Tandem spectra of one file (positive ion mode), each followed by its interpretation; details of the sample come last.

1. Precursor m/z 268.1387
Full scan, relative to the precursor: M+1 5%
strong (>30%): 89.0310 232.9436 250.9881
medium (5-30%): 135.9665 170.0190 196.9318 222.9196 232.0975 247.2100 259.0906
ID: Ion formula probably C10H22NO7+. This scan alone may not settle the call. Some main peaks are unassigned, so the spectrum may be mixed. Elutes at 1586 s. Energy setting: 35.

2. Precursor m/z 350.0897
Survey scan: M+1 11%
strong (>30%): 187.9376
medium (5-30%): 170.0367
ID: Ion formula probably C13H20NO8S+. This scan alone may not settle the call. Some main peaks are unassigned, so the spectrum may be mixed. Elutes at 1671 s. Energy setting: 35.

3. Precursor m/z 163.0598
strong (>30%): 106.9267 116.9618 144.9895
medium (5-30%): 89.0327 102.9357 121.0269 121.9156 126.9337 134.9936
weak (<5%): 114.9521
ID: Ion formula probably C6H11O5+. This scan alone may not settle the call. Some main peaks are unassigned, so the spectrum may be mixed. The spectrum may be mixed. Elutes at 1359 s. Energy setting: 35.

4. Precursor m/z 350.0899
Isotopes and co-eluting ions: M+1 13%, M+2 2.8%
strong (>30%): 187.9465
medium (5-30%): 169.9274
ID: Ion formula probably C13H20NO8S+. This scan alone may not settle the call. Some main peaks are unassigned, so the spectrum may be mixed. Elutes at 1667 s. Energy setting: 35.

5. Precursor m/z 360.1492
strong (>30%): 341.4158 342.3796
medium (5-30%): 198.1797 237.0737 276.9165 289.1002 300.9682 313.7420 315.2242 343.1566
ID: Ion formula probably C12H26NO11+. This scan alone may not settle the call. Some main peaks are unassigned, so the spectrum may be mixed. Elutes at 1370 s. Energy setting: 35.

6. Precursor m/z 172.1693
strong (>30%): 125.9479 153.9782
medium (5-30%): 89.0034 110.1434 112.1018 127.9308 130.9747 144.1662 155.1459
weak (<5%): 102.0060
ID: Ion formula probably C10H22NO+. Some main peaks are unassigned, so the spectrum may be mixed. Elutes at 1321 s. Energy setting: 35.

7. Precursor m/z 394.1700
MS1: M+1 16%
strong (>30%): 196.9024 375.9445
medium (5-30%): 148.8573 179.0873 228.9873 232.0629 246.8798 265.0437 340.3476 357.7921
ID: Ion formula probably C16H28NO10+. This scan alone may not settle the call. Some main peaks are unassigned, so the spectrum may be mixed. Elutes at 1573 s. Energy setting: 35.

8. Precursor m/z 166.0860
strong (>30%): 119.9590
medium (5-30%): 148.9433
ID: Ion formula C9H12NO2+; adduct and structure open. This scan alone may not settle the call. Some main peaks are unassigned, so the spectrum may be mixed. Elutes at 1722 s. Energy setting: 35.

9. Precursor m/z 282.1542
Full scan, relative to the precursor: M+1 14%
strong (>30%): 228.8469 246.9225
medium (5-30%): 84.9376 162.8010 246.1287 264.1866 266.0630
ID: Ion formula C11H24NO7+; adduct and structure open. This scan alone may not settle the call. Some main peaks are unassigned, so the spectrum may be mixed. Elutes at 1595 s. Energy setting: 35.

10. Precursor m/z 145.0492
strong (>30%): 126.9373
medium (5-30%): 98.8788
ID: Ion formula C6H9O4+; adduct and structure open. This scan alone may not settle the call. Some main peaks are unassigned, so the spectrum may be mixed. Elutes at 1347 s. Energy setting: 35.

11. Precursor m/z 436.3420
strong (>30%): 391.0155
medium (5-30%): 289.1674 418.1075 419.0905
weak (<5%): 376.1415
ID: Ion formula probably C26H46NO4+. Some main peaks are unassigned, so the spectrum may be mixed. Elutes at 1433 s. Energy setting: 35.

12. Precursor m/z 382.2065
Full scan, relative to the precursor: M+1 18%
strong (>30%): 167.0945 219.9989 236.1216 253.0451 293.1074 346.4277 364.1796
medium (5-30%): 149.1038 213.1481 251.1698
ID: Ion formula C16H32NO9+; adduct and structure open. This scan alone may not settle the call. Some main peaks are unassigned, so the spectrum may be mixed. Elutes at 1656 s. Energy setting: 35.

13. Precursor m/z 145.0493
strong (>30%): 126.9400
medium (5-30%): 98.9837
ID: Ion formula probably C6H9O4+. Some main peaks are unassigned, so the spectrum may be mixed. Elutes at 1425 s. Energy setting: 35.

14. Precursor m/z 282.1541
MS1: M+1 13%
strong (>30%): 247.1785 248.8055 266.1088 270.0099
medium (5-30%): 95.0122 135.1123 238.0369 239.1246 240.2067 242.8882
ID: No confident match or formula. Elutes at 1655 s. Energy setting: 35.

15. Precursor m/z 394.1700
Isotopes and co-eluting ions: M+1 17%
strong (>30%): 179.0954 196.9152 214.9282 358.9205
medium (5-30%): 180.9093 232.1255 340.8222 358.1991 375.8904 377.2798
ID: Ion formula C16H28NO10+; adduct and structure open. This scan alone may not settle the call. Some main peaks are unassigned, so the spectrum may be mixed. Elutes at 1626 s. Energy setting: 35.

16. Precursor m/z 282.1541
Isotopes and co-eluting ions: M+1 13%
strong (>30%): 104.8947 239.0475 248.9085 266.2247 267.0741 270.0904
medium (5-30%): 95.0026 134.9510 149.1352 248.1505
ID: Not annotated. Elutes at 1690 s. Energy setting: 35.

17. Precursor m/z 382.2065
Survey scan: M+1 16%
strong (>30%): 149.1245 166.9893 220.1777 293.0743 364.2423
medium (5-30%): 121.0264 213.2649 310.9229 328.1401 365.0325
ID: Ion formula probably C16H32NO9+. This scan alone may not settle the call. Some main peaks are unassigned, so the spectrum may be mixed. Elutes at 1603 s. Energy setting: 35.

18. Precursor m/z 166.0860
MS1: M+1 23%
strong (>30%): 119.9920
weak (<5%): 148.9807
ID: Ion formula probably C9H12NO2+. This scan alone may not settle the call. Some main peaks are unassigned, so the spectrum may be mixed. Elutes at 1727 s. Energy setting: 35.

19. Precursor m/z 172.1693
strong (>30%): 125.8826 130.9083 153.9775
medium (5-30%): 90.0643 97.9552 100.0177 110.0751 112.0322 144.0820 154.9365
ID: Ion formula probably C10H22NO+. Some main peaks are unassigned, so the spectrum may be mixed. Elutes at 1298 s. Energy setting: 35.

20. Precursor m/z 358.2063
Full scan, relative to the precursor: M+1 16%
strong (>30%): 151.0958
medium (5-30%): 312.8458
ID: Candidate ion formulas, none certain: C14H32NO9+ 0.29. Elutes at 1479 s. Energy setting: 35.

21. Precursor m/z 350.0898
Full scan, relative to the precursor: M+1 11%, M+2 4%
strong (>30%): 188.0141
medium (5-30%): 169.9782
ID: Ion formula probably C13H20NO8S+. This scan alone may not settle the call. Elutes at 1669 s. Energy setting: 35.

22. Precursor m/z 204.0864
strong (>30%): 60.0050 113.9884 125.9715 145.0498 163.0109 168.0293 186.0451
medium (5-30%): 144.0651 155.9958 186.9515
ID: Neutral losses: C2H4O2 to 144.0651. Elutes at 1271 s. Energy setting: 35.

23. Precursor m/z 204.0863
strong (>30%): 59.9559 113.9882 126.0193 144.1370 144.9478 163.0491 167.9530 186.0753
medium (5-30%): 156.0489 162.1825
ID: Ion formula probably C8H14NO5+. This scan alone may not settle the call. Some main peaks are unassigned, so the spectrum may be mixed. Elutes at 1323 s. Energy setting: 35.

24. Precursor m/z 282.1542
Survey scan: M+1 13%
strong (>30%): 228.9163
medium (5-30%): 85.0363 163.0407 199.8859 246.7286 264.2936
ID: Ion formula probably C11H24NO7+. This scan alone may not settle the call. Some main peaks are unassigned, so the spectrum may be mixed. Elutes at 1565 s. Energy setting: 35.

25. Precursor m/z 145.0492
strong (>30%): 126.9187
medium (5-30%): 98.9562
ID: Ion formula C6H9O4+; adduct and structure open. This scan alone may not settle the call. Some main peaks are unassigned, so the spectrum may be mixed. Elutes at 1396 s. Energy setting: 35.

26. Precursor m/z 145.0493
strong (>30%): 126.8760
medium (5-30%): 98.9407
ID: Ion formula probably C6H9O4+. Some main peaks are unassigned, so the spectrum may be mixed. Elutes at 1309 s. Energy setting: 35.

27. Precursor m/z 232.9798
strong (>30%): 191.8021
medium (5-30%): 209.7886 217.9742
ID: Likely inorganic or metal-containing ion. Elutes at 1315 s. Energy setting: 35.

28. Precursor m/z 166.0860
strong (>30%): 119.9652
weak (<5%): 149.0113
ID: Ion formula probably C9H12NO2+. Some main peaks are unassigned, so the spectrum may be mixed. The spectrum may be mixed. Elutes at 1726 s. Energy setting: 35.

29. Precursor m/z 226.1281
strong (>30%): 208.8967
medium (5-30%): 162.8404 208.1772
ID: Ion formula probably C8H20NO6+. This scan alone may not settle the call. Some main peaks are unassigned, so the spectrum may be mixed. Elutes at 1333 s. Energy setting: 35.

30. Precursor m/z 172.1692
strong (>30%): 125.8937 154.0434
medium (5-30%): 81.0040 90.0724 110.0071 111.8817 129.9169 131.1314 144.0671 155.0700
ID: Ion formula probably C10H22NO+. Some main peaks are unassigned, so the spectrum may be mixed. Elutes at 1272 s. Energy setting: 35.

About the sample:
Listed for the study as a whole: Petroselinum crispum, blank sample
Acquired on: LTQ-FT (Thermo Fisher Scientific)
Run details: organism: Petroselinum crispum; tissue: shoot; cultivar: Paramount
Title: LC-MS analysis of parsley
Accession: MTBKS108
